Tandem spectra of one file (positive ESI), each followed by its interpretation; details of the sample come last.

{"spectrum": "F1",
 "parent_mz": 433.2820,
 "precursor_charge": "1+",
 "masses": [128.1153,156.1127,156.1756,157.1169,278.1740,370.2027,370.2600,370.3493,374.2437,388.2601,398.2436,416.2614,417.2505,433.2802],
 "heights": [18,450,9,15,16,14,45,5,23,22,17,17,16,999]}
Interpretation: Ion formula probably C23H37N4O4+. Retention time: 170 s.
Peaks:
433.2802 precursor
388.2601 C22H34N3O3+ (CH3NO lost)
374.2437 C21H32N3O3+ (C2H5NO lost)
156.1127 C7H14N3O+

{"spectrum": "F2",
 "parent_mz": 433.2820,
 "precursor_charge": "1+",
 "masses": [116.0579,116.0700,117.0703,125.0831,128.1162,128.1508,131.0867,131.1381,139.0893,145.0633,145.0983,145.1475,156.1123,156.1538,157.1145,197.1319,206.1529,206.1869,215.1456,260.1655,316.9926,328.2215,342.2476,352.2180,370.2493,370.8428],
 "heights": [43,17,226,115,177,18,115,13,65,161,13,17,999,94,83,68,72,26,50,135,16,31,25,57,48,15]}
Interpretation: Ion formula probably C23H37N4O4+. This scan alone may not settle the call. Retention time: 170 s.
Peaks:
370.2493 C22H32N3O2+ (CH5NO2 lost)
260.1655 C16H22NO2+ (C7H15N3O2 lost)
206.1529 C13H20NO+
197.1319 C15H17+
156.1123 C7H14N3O+
145.0633 C8H7N3+•
117.0703 C9H9+

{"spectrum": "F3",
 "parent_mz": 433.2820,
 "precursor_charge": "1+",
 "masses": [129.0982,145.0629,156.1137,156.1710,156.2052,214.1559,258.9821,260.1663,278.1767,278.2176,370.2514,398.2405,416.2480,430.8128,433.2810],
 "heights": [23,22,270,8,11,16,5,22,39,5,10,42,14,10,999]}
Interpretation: Ion formula probably C23H37N4O4+. This scan alone may not settle the call. Retention time: 171 s.
Peaks:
433.2810 precursor
398.2405 C23H32N3O3+ (H2O + NH3 lost)
156.1137 C7H14N3O+

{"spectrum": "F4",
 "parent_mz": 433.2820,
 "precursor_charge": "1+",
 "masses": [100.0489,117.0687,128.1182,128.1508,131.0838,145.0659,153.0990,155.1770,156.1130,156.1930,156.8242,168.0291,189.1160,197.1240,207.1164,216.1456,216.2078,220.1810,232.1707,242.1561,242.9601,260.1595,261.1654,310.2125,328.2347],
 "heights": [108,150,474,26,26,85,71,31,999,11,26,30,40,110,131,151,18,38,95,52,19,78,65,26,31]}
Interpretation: Ion formula probably C23H37N4O4+. Retention time: 172 s.
Possible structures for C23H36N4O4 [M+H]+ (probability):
COc1ccc(CC(=O)NC(N)=NC(CC(C)C)C(=O)NC2CCCCC2)cc1OC, p=0.17
none of these, p=0.83
Peaks:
260.1595 C11H22N3O4+ (C12H15N lost)
232.1707 C15H22NO+
207.1164 C16H15+
197.1240 C5H17N4O4+
156.1130 C7H14N3O+
128.1182 C6H14N3+
117.0687 C9H9+

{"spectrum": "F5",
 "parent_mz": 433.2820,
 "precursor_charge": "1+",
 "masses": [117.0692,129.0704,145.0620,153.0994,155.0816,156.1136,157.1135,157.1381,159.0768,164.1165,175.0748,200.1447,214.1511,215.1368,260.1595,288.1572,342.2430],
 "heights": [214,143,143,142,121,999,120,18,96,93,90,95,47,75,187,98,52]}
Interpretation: Ion formula probably C23H37N4O4+. This scan alone may not settle the call. Retention time: 174 s.
Peaks:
342.2430 C22H32NO2+ (CH5N3O2 lost)
260.1595 C11H22N3O4+ (C12H15N lost)
175.0748 C11H11O2+
159.0768 C6H11N2O3+
156.1136 C7H14N3O+
155.0816 C7H11N2O2+
145.0620 C8H7N3+•
129.0704 C10H9+
117.0692 C9H9+

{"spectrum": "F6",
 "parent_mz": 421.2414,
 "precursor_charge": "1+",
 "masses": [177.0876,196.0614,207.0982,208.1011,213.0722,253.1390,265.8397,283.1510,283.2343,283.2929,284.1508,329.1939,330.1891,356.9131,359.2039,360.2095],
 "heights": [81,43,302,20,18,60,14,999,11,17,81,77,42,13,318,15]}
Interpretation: Likely COCOCN(COC)c1nc(N(COC)COC)nc(N(COC)COC)n1 (C16H32N6O7, [M+H]+). Class: Organonitrogen compounds. Retention time: 174 s.
Possible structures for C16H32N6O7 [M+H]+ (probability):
COCOCN(COC)c1nc(N(COC)COC)nc(N(COC)COC)n1, p=0.74
none of these, p=0.26
Peaks:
359.2039 C14H27N6O5+ (C2H6O2 lost)
283.1510 C10H23N2O7+ (C6H10N4 lost)
253.1390 C9H21N2O6+ (C7H12N4O lost)

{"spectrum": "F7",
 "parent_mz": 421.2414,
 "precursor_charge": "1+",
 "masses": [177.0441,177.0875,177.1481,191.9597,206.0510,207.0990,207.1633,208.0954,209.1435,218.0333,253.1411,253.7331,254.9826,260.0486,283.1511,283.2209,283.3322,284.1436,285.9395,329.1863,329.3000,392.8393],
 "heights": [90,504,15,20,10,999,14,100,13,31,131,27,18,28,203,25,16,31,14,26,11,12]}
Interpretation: Likely COCOCN(COC)c1nc(N(COC)COC)nc(N(COC)COC)n1 (C16H32N6O7, [M+H]+). Class: Organonitrogen compounds. Retention time: 174 s.
Possible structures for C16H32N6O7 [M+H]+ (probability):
COCOCN(COC)c1nc(N(COC)COC)nc(N(COC)COC)n1, p=0.73
none of these, p=0.27
Peaks:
283.1511 C10H23N2O7+ (C6H10N4 lost)
208.0954 C11H14NO3+
207.0990 C8H11N6O+

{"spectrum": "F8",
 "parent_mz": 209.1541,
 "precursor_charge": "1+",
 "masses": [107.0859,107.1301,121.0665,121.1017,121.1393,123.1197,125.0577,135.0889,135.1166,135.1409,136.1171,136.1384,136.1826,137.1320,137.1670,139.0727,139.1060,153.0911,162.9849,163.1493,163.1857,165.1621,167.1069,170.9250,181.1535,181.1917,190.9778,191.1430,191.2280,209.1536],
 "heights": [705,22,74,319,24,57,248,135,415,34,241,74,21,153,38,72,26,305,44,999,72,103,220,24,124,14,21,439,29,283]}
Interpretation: Likely formula C13H20O2 ([M+H]+, ion C13H21O2+). Retention time: 183 s.
Peaks:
209.1536 precursor
191.1430 C13H19O+ (H2O lost)
167.1069 C10H15O2+ (C3H6 lost)
153.0911 C9H13O2+ (C4H8 lost)
137.1320 C10H17+ (C3H4O2 lost)
135.1166 C10H15+ (C3H6O2 lost)
121.1017 C9H13+ (C4H8O2 lost)
107.0859 C8H11+ (C5H10O2 lost)

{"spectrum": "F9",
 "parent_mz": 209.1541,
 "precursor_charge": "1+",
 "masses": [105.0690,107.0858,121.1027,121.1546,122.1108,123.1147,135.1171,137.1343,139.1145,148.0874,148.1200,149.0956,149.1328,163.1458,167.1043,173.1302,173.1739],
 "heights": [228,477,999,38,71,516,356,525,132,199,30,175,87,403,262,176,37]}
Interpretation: Ion formula C13H21O2+; adduct and structure open. Much of the strong signal is not assigned to this ion. Retention time: 183 s.

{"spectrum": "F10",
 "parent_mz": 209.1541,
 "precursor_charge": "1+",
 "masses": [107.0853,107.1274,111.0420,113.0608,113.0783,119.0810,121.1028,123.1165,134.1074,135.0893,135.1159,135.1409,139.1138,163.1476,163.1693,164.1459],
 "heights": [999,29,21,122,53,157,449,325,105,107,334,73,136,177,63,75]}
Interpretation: Likely formula C13H20O2 ([M+H]+, ion C13H21O2+). Retention time: 186 s.
Peaks:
163.1476 C12H19+ (CH2O2 lost)
135.1159 C10H15+ (C3H6O2 lost)
123.1165 C9H15+ (C4H6O2 lost)
107.0853 C8H11+ (C5H10O2 lost)

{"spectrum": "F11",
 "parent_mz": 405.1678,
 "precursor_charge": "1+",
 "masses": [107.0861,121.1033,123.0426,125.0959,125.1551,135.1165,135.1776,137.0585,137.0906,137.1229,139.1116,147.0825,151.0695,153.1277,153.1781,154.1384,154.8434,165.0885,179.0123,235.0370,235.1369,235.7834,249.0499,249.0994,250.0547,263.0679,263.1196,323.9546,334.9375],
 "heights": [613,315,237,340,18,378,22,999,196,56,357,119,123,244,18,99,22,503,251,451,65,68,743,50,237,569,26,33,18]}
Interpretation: Fragments with one fitting formula: 153.1277 C10H17O+, 135.1165 C10H15+, 107.0861 C8H11+. Formula: undetermined. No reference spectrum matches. Retention time: 188 s.

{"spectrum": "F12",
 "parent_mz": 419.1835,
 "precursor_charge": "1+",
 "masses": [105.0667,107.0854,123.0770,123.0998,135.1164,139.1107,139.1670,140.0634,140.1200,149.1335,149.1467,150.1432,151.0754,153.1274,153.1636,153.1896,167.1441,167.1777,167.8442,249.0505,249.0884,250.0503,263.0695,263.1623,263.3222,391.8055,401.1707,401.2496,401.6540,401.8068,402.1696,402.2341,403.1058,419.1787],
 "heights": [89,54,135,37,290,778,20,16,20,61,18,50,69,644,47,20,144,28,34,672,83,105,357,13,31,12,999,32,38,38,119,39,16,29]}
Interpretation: Precursor loses H2O to 401.1707. Fragments with one fitting formula: 135.1164 C10H15+, 107.0854 C8H11+. Formula candidates: C24H28NaO5+ (score 0.21, explains 75%). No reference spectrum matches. Retention time: 200 s.

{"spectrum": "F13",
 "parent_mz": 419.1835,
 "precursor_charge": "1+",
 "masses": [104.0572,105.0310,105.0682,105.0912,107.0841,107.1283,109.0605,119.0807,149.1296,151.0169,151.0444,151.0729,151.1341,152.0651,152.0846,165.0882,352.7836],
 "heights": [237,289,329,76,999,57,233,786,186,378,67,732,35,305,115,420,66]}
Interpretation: Fragments with one fitting formula: 119.0807 C4H11N2O2+, 105.0912 C5H13O2+. Formula: undetermined. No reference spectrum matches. Retention time: 200 s.

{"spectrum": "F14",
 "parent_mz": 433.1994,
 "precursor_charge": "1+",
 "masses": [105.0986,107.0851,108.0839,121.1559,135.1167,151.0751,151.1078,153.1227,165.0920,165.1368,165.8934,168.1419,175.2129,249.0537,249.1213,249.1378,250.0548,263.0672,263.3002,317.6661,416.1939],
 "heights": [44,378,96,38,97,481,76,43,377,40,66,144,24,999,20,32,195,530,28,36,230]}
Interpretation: Fragments with one fitting formula: 135.1167 C10H15+, 107.0851 C8H11+. Formula: undetermined. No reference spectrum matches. Retention time: 212 s.

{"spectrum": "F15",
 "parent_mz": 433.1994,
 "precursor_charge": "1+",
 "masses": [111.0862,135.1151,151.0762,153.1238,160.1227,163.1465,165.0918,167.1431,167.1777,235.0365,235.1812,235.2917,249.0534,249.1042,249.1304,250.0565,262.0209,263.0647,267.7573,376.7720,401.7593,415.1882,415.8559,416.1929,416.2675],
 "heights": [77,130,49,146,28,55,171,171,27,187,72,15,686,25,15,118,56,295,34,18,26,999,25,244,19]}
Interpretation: Precursor loses H2O to 415.1882. Fragments with one fitting formula: 165.0918 C10H13O2+. Formula: undetermined. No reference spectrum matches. Retention time: 214 s.

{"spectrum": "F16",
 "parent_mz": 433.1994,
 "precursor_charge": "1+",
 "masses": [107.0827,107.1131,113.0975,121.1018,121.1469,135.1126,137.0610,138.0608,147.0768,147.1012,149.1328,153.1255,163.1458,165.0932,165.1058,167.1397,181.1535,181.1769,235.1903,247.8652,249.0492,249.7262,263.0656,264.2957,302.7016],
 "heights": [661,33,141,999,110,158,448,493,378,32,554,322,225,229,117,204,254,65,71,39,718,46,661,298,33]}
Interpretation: Fragments with one fitting formula: 149.1328 C11H17+, 121.1018 C9H13+. Formula: undetermined. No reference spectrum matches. Retention time: 214 s.

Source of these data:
Sample origin: Salinispora pacifica
MS platform: 6520 Quadrupole Time-of-Flight LC/MS
Extract: ethyl acetate
Strain: CNT_855
Medium: A1 medium
Time: day 7
Setting: isolation site: Hawaii
Data set: Salinispora chemotyping project
